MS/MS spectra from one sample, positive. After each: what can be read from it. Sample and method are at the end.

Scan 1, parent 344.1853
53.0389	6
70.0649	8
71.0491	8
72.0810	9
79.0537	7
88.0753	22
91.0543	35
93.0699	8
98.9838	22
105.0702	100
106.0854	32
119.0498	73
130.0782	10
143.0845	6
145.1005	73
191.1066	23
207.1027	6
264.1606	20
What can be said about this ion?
Small ions: 105.0702 C8H9+, 93.0699 C7H9+, 91.0543 C7H7+, 88.0753 C4H10NO+, 79.0537 C6H7+, 72.0810 C4H10N+, 71.0491 C4H7O+, 70.0649 C4H8N+, 53.0389 C4H5+. Commonly read as 91.0543 (benzyl or tropylium), though other structures fit. No formula scored well. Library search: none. Elutes at 219 s.

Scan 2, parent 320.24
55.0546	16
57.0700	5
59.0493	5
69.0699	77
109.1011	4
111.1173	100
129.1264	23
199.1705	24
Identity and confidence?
Small ions: 111.1173 C8H15+, 69.0699 C5H9+, 59.0493 C3H7O+, 55.0546 C4H7+. No formula scored well. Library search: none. Elutes at 219 s.

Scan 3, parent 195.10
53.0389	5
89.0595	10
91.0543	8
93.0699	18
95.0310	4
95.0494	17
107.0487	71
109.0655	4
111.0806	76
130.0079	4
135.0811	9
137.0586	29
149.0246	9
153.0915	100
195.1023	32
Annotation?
Small ions: 153.0915 C9H13O2+, 111.0806 C7H11O+, 107.0487 C7H7O+, 95.0494 C6H7O+, 93.0699 C7H9+, 91.0543 C7H7+, 89.0595 C4H9O2+. No formula scored well. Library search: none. Elutes at 219 s.

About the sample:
Organism: Homo sapiens
Mass spectrometer: Q Exactive
Extract: chloroform/methanol/water (1:3:1)
Method: pHILIC, Q Exactive, positive mode MS/MS
Smoking: NonSmoker
Material: urine
Clinical group: resistant hypertension patients
Dataset: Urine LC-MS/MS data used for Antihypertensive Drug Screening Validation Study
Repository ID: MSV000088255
